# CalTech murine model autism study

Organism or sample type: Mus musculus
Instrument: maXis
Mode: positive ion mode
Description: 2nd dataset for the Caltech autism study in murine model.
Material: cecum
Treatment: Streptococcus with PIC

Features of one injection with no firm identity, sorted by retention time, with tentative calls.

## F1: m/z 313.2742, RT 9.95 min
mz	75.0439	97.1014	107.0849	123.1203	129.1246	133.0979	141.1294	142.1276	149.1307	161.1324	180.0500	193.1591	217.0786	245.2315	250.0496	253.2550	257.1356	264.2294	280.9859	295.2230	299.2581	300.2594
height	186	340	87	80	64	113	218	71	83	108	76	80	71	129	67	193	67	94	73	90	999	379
assignment	C3H7O2+	C7H13+	C8H11+	-	-	-	-	-	-	C12H17+	-	-	-	-	-	-	-	-	-	-	C18H35O3+	-
Tentative composition C19H37O3+.

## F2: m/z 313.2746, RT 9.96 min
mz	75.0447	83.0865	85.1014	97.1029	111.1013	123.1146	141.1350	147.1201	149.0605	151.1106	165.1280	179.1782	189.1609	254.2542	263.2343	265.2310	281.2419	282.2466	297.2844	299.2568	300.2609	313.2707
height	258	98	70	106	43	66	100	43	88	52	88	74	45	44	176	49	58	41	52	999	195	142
assignment	C3H7O2+	C6H11+	C6H13+	-	-	-	-	-	-	C10H15O+	C11H17O+	C13H23+	-	-	-	-	-	-	-	C18H35O3+	-	C19H37O3+ (precursor)
Tentative composition C19H37O3+.
Candidates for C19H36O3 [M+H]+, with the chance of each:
- CCCCCCCCC1OC1CCCCCCCC(=O)OC, p=0.07
- methyl 8-(5-hexyloxolan-2-yl)octanoate, CCCCCCC1CCC(CCCCCCCC(=O)OC)O1, p=0.06
- something else, p=0.87

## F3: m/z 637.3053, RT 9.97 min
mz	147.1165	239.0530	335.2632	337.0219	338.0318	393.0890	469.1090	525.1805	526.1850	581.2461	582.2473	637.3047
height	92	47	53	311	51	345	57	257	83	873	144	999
assignment	C11H15+	-	-	-	-	C15H23O8P2+	-	C25H35O8P2+	-	C29H43O8P2+	-	C33H51O8P2+ (precursor)
Tentative composition C33H51O8P2+.
Candidates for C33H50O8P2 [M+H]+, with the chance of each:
- CC(C)(C)c1ccc(OP2(=O)OCC3(CO2)COP(=O)(Oc2ccc(C(C)(C)C)cc2C(C)(C)C)OC3)c(C(C)(C)C)c1, p=0.28
- something else, p=0.72

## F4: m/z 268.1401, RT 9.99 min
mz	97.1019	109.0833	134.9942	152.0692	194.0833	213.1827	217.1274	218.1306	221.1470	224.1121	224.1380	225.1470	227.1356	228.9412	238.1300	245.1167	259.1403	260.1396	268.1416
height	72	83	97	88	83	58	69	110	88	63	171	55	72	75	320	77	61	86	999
Losses from the precursor: CH2O to 238.1300. Formula: undetermined. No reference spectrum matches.

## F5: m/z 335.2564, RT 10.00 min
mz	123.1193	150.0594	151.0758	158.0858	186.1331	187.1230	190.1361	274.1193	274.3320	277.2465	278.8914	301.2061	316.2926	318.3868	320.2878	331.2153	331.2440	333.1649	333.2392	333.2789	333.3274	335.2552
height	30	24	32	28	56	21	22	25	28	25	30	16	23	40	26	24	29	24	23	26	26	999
Tentative composition C19H36NaO3+. This ion alone may not settle the call.

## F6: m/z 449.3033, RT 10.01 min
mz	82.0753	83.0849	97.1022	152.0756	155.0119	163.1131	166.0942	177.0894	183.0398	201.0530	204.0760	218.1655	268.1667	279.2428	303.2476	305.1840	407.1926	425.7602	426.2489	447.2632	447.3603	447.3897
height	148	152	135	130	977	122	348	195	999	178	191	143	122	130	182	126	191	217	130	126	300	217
Losses from the precursor: C6H10O4 to 303.2476. By mass alone: 97.1022 C7H13+, 83.0849 C6H11+. Formula: undetermined. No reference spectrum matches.

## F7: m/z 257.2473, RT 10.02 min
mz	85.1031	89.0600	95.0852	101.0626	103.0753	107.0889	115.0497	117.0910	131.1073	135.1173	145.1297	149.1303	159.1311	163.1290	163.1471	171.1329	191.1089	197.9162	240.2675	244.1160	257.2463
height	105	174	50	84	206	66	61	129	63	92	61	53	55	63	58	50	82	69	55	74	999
The ion is C16H33O2+. Possibly formed in the source.

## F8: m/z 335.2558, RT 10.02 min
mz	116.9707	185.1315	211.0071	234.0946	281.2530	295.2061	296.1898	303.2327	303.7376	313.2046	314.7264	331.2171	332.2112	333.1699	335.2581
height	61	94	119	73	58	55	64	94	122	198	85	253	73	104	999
Tentative composition C19H36NaO3+. This ion alone may not settle the call.

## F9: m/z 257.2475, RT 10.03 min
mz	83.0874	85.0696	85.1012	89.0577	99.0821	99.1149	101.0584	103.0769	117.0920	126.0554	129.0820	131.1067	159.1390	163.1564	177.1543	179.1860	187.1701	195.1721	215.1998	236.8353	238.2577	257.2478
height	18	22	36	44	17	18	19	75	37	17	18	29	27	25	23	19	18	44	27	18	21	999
The ion is C16H33O2+. Possibly formed in the source.

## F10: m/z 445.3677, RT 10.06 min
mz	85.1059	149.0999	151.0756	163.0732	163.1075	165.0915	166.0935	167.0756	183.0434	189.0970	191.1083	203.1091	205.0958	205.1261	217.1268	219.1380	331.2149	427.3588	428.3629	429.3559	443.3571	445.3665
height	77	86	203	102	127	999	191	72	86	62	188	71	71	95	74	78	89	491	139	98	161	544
assignment	-	-	C9H11O2+	-	-	C10H13O2+	-	-	-	-	-	-	-	-	-	C14H19O2+	-	C29H47O2+	-	-	-	C29H49O3+ (precursor)
Ion C29H49O3+, likely [M+H]+ of C29H48O3; structure open. Class: Prenol lipids.

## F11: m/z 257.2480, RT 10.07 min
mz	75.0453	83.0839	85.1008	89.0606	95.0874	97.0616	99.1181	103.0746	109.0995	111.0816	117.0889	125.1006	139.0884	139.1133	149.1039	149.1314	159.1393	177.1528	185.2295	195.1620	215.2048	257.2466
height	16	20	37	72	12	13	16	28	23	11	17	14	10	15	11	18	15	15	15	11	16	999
The ion is C16H33O2+. Possibly formed in the source.

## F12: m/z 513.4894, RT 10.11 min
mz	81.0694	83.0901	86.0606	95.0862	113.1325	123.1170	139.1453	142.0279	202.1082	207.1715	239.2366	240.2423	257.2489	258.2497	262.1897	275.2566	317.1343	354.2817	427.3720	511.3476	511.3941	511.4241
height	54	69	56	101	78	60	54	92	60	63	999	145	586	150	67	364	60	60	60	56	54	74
assignment	C6H9+	-	-	C7H11+	C8H17+	C9H15+	-	-	-	-	C16H31O+	-	C16H33O2+	-	-	C16H35O3+	-	-	-	-	-	-
Tentative composition C32H65O4+.

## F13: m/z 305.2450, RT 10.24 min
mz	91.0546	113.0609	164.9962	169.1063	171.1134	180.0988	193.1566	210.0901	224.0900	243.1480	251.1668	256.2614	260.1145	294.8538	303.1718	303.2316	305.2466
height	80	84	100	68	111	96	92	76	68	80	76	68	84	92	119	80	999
Tentative composition C20H33O2+. This scan alone may not settle the call.

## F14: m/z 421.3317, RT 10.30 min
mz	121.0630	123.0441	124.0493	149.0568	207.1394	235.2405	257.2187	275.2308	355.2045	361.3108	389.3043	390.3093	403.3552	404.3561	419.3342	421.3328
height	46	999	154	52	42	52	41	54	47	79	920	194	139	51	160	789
assignment	-	C7H7O2+	-	-	C13H19O2+	C17H31+	-	-	-	C24H41O2+	C25H41O3+	-	-	-	-	C26H45O4+ (precursor)
Tentative composition C26H45O4+. This scan alone may not settle the call.

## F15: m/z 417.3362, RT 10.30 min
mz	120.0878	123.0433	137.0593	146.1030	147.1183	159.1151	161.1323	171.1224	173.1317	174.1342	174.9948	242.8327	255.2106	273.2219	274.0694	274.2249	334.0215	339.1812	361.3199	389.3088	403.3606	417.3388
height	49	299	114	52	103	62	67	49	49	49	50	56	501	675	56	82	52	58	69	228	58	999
assignment	-	C7H7O2+	C8H9O2+	-	-	-	C12H17+	-	C13H17+	-	-	-	C19H27+	C19H29O+	-	-	-	-	-	-	-	C27H45O3+ (precursor)
[M+H]+ of C27H44O3; a weak lead is Tigogenin, CC1CCC2(OC1)OC1CC3C4CCC5CC(O)CCC5(C)C4CCC3(C)C1C2C or something close to it. Class: Steroids and steroid derivatives.
Candidates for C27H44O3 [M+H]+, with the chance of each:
- Tigogenin, CC1CCC2(OC1)OC1CC3C4CCC5CC(O)CCC5(C)C4CCC3(C)C1C2C, p=0.15
- CC1CCC2(OC1)OC1CC3C4CCC5CCC(O)CC5(C)C4CCC3(C)C1C2C, p=0.09
- CC1=C(CCC(C)CO)OC2CC3C4CCC5CC(O)CCC5(C)C4CCC3(C)C12, p=0.08
- CC1CCC2(OC1)OC1CC3C4CCC5C(O)CCCC5(C)C4CCC3(C)C1C2C, p=0.05
- CC1CCC2(OC1)OC1CC3C4CCC5CCCCC5(CO)C4CCC3(C)C1C2C, p=0.04
- something else, p=0.59
